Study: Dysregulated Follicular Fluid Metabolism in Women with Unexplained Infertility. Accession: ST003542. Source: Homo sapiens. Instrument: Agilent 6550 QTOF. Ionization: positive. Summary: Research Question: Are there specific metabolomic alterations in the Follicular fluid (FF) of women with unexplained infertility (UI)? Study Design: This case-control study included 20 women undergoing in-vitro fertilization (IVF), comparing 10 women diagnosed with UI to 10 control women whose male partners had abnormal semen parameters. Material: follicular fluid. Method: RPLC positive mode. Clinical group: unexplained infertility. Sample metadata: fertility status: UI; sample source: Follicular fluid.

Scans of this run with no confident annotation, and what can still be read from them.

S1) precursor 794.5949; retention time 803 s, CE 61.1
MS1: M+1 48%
strong (>30%): 124.9973 184.0705 [C9H12O4+•]
medium (5-30%): 109.0993 [C8H13+] 185.0728
What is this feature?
Tentative composition C46H85NO7P+. Likely class: Glycerophospholipids. This scan alone may not settle the call.

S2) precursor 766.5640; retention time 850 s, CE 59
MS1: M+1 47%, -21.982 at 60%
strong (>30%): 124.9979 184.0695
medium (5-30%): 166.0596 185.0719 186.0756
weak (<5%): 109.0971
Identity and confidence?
Ion formula C44H81NO7P+; adduct and structure open.

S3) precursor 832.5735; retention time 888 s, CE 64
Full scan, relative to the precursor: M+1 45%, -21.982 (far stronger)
strong (>30%): 184.0701
medium (5-30%): 104.1060 [C5H14NO+] 124.9973 146.9801 [C2H5NaO4P+] 185.0737
weak (<5%): 124.9323 164.0042 166.0595
Annotation?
Tentative composition C46H84NNaO8P+. This ion alone may not settle the call.

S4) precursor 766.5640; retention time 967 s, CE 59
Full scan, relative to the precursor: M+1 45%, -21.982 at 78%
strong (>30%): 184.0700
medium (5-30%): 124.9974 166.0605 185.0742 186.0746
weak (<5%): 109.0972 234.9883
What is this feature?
Ion formula C44H81NO7P+; adduct and structure open. This scan alone may not settle the call.

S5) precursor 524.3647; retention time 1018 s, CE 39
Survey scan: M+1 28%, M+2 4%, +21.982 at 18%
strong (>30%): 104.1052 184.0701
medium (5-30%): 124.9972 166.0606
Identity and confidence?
Ion formula C26H55NO7P+; adduct and structure open. This scan alone may not settle the call.

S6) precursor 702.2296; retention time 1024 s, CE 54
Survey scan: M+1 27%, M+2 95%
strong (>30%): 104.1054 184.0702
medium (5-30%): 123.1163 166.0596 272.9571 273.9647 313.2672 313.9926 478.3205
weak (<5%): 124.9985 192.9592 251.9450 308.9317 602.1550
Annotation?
Fragments with one fitting formula: 123.1163 C9H15+, 104.1054 C5H14NO+. Often a marker: 104.1054 (choline); isomers are possible. No confident formula. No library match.

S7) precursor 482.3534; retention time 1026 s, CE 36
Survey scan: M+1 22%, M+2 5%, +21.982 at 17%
strong (>30%): 104.1056 [C5H14NO+] 124.9982 [C2H6O4P+] 184.0685
medium (5-30%): 166.0603 [C9H10O3+•] 181.0216 240.0937
weak (<5%): 338.1494
Best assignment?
Likely the lipid LPC O-16:0 (C24H52NO6P, [M+H]+).

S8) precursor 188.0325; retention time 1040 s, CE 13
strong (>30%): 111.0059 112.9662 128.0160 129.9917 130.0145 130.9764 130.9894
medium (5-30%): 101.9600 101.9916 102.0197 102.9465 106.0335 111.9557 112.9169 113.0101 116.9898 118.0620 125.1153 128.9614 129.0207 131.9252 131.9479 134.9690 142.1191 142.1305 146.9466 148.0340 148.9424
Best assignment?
No confident formula. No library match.

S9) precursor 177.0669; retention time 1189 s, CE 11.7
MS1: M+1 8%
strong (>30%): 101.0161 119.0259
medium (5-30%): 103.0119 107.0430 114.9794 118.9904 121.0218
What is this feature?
Ranked ion formulas (unconfirmed): C6H13N2O2S+ (score 0.13, explains 43%). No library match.

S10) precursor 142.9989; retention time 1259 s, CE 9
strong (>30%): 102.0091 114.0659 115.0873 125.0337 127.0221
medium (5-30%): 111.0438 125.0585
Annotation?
No confident formula. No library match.
